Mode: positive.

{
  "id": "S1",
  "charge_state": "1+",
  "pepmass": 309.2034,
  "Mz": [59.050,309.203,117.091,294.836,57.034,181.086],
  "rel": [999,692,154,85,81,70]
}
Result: Tentatively 2,2,4-Trimethyl-1,3-pentadienol diisobutyrate, CC(C)C(=O)OCC(C)(C)C(OC(=O)C(C)C)C(C)C or a related isomer (C16H30O4, [M+Na]+). RT = 2746 s.
Fragment ions: 57.034 C3H5O+; 59.050 C3H7O+; 117.091 C6H13O2+ (loss of C10H17NaO2); 309.203 precursor
Chance of each structure for C16H30O4 [M+Na]+: 2,2,4-Trimethyl-1,3-pentadienol diisobutyrate, CC(C)C(=O)OCC(C)(C)C(OC(=O)C(C)C)C(C)C (0.30); other (0.70)

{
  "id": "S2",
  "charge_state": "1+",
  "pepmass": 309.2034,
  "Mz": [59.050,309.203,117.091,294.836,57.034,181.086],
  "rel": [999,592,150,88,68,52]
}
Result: Tentatively 2,2,4-Trimethyl-1,3-pentadienol diisobutyrate, CC(C)C(=O)OCC(C)(C)C(OC(=O)C(C)C)C(C)C or a related isomer (C16H30O4, [M+Na]+). RT = 2740 s.
Fragment ions: 57.034 C3H5O+; 59.050 C3H7O+; 117.091 C6H13O2+ (loss of C10H17NaO2); 309.203 precursor
Chance of each structure for C16H30O4 [M+Na]+: 2,2,4-Trimethyl-1,3-pentadienol diisobutyrate, CC(C)C(=O)OCC(C)(C)C(OC(=O)C(C)C)C(C)C (0.30); other (0.70)

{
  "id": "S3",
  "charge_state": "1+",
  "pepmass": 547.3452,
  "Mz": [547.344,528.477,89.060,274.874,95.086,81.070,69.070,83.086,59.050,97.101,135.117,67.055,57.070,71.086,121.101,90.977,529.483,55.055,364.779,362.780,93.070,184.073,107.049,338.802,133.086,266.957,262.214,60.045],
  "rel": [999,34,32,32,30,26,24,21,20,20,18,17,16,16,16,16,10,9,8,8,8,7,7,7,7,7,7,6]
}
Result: Ion C26H52NaO10+, likely [M+Na]+ of C26H52O10; structure open. Another ion of the same compound would help confirm this. RT = 2748 s.
Fragment ions: 55.055 C4H7+; 57.070 C4H9+; 59.050 C3H7O+; 67.055 C5H7+; 69.070 C5H9+; 71.086 C5H11+; 81.070 C6H9+; 83.086 C6H11+; 89.060 C4H9O2+; 93.070 C7H9+; 95.086 C7H11+; 97.101 C7H13+; 107.049 C7H7O+; 121.101 C9H13+; 133.086 C6H13O3+; 135.117 C10H15+; 184.073 C9H12O4+•; 547.344 precursor

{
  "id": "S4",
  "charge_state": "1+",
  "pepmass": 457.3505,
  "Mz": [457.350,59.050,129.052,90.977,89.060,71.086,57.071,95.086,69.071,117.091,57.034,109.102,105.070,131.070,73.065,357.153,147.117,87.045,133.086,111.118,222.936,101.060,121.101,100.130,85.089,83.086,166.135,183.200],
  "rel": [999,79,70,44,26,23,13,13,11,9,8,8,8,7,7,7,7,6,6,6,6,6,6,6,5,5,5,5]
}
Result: Fragments with one fitting formula: 166.135 C9H16N3+, 133.086 C6H13O3+, 121.101 C9H13+, 117.091 C6H13O2+, 111.118 C8H15+, 109.102 C8H13+, 105.070 C8H9+, 101.060 C5H9O2+, 95.086 C7H11+, 89.060 C4H9O2+, 87.045 C4H7O2+, 73.065 C4H9O+, 71.086 C5H11+, 69.071 C5H9+. Commonly read as 89.060 (polyethylene glycol unit), though other structures fit. Formula: undetermined. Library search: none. RT = 2739 s

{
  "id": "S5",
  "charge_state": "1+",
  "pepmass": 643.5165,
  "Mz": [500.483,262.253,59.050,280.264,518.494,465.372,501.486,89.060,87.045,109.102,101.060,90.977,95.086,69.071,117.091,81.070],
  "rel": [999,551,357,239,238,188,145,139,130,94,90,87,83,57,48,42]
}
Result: Tentatively CCCCCCCCCC=CCCC=CC(O)C(COP(=O)(O)CCN)NC(=O)CCCCCCCCCCCCCCC or a related isomer (C36H71N2O5P, [M+H]+). Class: Sphingolipids. RT = 2746 s.
Fragment ions: 59.050 C3H7O+; 69.071 C5H9+; 81.070 C6H9+; 87.045 C4H7O2+; 95.086 C7H11+; 101.060 C5H9O2+; 109.102 C8H13+; 117.091 C6H13O2+; 280.264 C18H34NO+; 465.372 C25H54O5P+ (loss of C11H18N2); 500.483 C34H62NO+ (loss of C2H10NO4P); 518.494 C34H64NO2+ (loss of C2H8NO3P)
Chance of each structure for C36H71N2O5P [M+H]+: CCCCCCCCCC=CCCC=CC(O)C(COP(=O)(O)CCN)NC(=O)CCCCCCCCCCCCCCC (0.37); other (0.63)

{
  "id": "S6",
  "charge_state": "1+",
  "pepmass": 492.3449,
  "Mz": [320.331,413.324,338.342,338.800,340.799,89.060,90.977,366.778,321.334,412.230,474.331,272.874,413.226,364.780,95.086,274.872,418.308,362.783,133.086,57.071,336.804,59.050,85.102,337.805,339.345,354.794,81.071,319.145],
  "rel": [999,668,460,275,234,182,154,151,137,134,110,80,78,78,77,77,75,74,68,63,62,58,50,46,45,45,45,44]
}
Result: Ion formula probably C25H51NO6P+. Another ion of the same compound would help confirm this. RT = 2750 s

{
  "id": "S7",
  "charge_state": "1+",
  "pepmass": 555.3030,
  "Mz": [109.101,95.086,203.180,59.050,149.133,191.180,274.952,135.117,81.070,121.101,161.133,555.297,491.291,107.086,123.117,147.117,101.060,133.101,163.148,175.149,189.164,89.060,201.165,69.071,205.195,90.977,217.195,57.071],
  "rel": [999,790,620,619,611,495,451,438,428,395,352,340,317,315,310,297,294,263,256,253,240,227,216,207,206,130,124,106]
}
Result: Ion formula probably C36H44O3P+. The call may need more than this one scan. RT = 2743 s.
Fragment ions: 57.071 C4H9+; 69.071 C5H9+; 81.070 C6H9+; 95.086 C7H11+; 107.086 C8H11+; 109.101 C8H13+; 121.101 C9H13+; 123.117 C9H15+; 133.101 C10H13+; 135.117 C10H15+; 147.117 C11H15+; 149.133 C11H17+; 161.133 C12H17+; 163.148 C12H19+; 175.149 C13H19+; 189.164 C14H21+; 191.180 C14H23+; 201.165 C15H21+; 203.180 C15H23+; 205.195 C15H25+; 217.195 C16H25+

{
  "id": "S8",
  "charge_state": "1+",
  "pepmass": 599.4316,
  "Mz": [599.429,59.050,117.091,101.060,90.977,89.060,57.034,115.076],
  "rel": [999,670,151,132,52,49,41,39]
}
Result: Fragments with one fitting formula: 117.091 C6H13O2+, 115.076 C6H11O2+, 101.060 C5H9O2+, 89.060 C4H9O2+. Formula: undetermined. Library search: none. RT = 2747 s

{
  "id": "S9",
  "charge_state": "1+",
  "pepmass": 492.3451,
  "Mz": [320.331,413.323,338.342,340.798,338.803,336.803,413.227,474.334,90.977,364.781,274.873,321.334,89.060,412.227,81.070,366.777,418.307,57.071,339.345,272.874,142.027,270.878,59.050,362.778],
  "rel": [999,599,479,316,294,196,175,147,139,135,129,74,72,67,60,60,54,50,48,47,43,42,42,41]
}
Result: Ion formula probably C25H51NO6P+. Another ion of the same compound would help confirm this. RT = 2744 s

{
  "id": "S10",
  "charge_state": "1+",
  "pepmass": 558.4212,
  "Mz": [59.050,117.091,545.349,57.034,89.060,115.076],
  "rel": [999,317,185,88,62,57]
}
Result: Tentatively PPG (9), CC(O)COC(C)COC(C)COC(C)COC(C)COC(C)COC(C)COC(C)COC(C)CO (C27H56O10, [M+NH4]+). Class: Organooxygen compounds. RT = 2745 s.
Fragment ions: 57.034 C3H5O+; 59.050 C3H7O+; 89.060 C4H9O2+; 115.076 C6H11O2+; 117.091 C6H13O2+
Chance of each structure for C27H56O10 [M+NH4]+: PPG (9), CC(O)COC(C)COC(C)COC(C)COC(C)COC(C)COC(C)COC(C)COC(C)CO (0.57); other (0.43)

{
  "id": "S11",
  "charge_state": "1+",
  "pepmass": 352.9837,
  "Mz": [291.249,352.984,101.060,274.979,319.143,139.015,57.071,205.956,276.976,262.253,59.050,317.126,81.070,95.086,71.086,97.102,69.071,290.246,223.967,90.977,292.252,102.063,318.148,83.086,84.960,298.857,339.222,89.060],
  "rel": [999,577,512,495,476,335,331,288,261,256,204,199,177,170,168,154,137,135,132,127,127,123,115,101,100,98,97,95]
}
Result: Fragments with one fitting formula: 101.060 C5H9O2+, 97.102 C7H13+, 95.086 C7H11+, 89.060 C4H9O2+, 83.086 C6H11+, 81.070 C6H9+, 71.086 C5H11+, 69.071 C5H9+. Formula: undetermined. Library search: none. RT = 2746 s

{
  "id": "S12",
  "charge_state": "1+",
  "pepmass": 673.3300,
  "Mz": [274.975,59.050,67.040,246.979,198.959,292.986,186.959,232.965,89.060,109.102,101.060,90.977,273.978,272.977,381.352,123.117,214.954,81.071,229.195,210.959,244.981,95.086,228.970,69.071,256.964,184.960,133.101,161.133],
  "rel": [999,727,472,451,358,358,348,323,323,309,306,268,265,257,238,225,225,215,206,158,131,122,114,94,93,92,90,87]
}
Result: Fragments with one fitting formula: 161.133 C12H17+, 123.117 C9H15+, 109.102 C8H13+, 101.060 C5H9O2+, 95.086 C7H11+, 89.060 C4H9O2+, 81.071 C6H9+, 69.071 C5H9+. Commonly read as 89.060 (polyethylene glycol unit), though other structures fit. Formula: undetermined. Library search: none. RT = 2738 s

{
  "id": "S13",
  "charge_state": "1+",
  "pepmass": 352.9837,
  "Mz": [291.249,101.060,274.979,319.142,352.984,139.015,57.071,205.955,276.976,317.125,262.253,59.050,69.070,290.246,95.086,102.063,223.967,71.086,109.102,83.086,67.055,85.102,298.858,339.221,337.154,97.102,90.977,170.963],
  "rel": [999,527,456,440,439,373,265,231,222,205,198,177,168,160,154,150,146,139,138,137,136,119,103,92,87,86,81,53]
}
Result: Fragments with one fitting formula: 109.102 C8H13+, 101.060 C5H9O2+, 97.102 C7H13+, 95.086 C7H11+, 85.102 C6H13+, 83.086 C6H11+, 71.086 C5H11+, 69.070 C5H9+. Formula: undetermined. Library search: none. RT = 2740 s

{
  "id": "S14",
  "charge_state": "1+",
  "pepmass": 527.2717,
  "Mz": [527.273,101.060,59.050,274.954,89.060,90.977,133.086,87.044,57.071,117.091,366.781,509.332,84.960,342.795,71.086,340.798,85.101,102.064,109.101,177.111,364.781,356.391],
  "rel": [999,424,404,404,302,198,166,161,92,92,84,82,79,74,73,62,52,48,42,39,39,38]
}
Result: Fragments with one fitting formula: 133.086 C6H13O3+, 117.091 C6H13O2+, 109.101 C8H13+, 101.060 C5H9O2+, 89.060 C4H9O2+, 87.044 C4H7O2+, 85.101 C6H13+, 71.086 C5H11+. Commonly read as 133.086 (polyethylene glycol unit), 89.060 (polyethylene glycol unit), though other structures fit. Formula: undetermined. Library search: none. RT = 2745 s

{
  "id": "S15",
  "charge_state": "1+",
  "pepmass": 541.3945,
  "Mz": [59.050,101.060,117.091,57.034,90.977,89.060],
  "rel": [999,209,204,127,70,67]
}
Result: Tentatively PPG (9), CC(O)COC(C)COC(C)COC(C)COC(C)COC(C)COC(C)COC(C)COC(C)CO (C27H56O10, [M+H]+). Class: Organooxygen compounds. RT = 2750 s.
Fragment ions: 57.034 C3H5O+; 59.050 C3H7O+; 89.060 C4H9O2+; 101.060 C5H9O2+; 117.091 C6H13O2+
Chance of each structure for C27H56O10 [M+H]+: PPG (9), CC(O)COC(C)COC(C)COC(C)COC(C)COC(C)COC(C)COC(C)COC(C)CO (0.62); other (0.38)

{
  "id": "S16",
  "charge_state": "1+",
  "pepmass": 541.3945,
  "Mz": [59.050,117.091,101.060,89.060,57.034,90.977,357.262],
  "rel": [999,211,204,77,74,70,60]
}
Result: Tentatively PPG (9), CC(O)COC(C)COC(C)COC(C)COC(C)COC(C)COC(C)COC(C)COC(C)CO (C27H56O10, [M+H]+). Class: Organooxygen compounds. RT = 2743 s.
Fragment ions: 57.034 C3H5O+; 59.050 C3H7O+; 89.060 C4H9O2+; 101.060 C5H9O2+; 117.091 C6H13O2+
Chance of each structure for C27H56O10 [M+H]+: PPG (9), CC(O)COC(C)COC(C)COC(C)COC(C)COC(C)COC(C)COC(C)COC(C)CO (0.62); other (0.38)

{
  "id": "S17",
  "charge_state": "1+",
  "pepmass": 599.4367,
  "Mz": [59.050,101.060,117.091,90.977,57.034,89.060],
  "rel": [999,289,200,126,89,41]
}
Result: Tentatively CC(O)COC(C)COC(C)COC(C)COC(C)COCC(C)OCC(C)OCC(C)OCC(C)OCC(C)O or a related isomer (C30H62O11, [M+H]+). Class: Organooxygen compounds. RT = 2740 s.
Fragment ions: 57.034 C3H5O+; 59.050 C3H7O+; 89.060 C4H9O2+; 101.060 C5H9O2+; 117.091 C6H13O2+
Chance of each structure for C30H62O11 [M+H]+: PPG (10), CC(O)COC(C)COC(C)COC(C)COC(C)COC(C)COC(C)COC(C)COC(C)COC(C)CO (0.30); CC(O)COC(C)COC(C)COC(C)COC(C)COCC(C)OCC(C)OCC(C)OCC(C)OCC(C)O (0.13); other (0.57)

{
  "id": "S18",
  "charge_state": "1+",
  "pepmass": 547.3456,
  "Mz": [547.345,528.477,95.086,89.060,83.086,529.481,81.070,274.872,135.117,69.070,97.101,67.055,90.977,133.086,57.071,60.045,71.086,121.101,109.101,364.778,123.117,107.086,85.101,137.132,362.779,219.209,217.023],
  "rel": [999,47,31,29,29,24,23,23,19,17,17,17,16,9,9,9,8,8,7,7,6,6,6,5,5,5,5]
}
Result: Fragments with one fitting formula: 123.117 C9H15+, 121.101 C9H13+, 109.101 C8H13+, 107.086 C8H11+, 97.101 C7H13+, 95.086 C7H11+, 89.060 C4H9O2+, 85.101 C6H13+, 83.086 C6H11+, 81.070 C6H9+, 71.086 C5H11+, 69.070 C5H9+, 67.055 C5H7+, 60.045 C2H6NO+. Commonly read as 89.060 (polyethylene glycol unit), though other structures fit. Formula: undetermined. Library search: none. RT = 2736 s

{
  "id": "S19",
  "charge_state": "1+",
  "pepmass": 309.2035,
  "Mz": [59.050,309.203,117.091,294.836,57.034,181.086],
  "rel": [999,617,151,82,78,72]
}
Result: Tentatively 2,2,4-Trimethyl-1,3-pentadienol diisobutyrate, CC(C)C(=O)OCC(C)(C)C(OC(=O)C(C)C)C(C)C or a related isomer (C16H30O4, [M+Na]+). RT = 2751 s.
Fragment ions: 57.034 C3H5O+; 59.050 C3H7O+; 117.091 C6H13O2+ (loss of C10H17NaO2); 309.203 precursor
Chance of each structure for C16H30O4 [M+Na]+: 2,2,4-Trimethyl-1,3-pentadienol diisobutyrate, CC(C)C(=O)OCC(C)(C)C(OC(=O)C(C)C)C(C)C (0.30); other (0.70)

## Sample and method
Organism: Bathymodiolus brooksi
MS platform: Q Exactive
Preparation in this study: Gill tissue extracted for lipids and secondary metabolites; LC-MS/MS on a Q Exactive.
Material: gill tissue
Study: Bathymodiolus comp
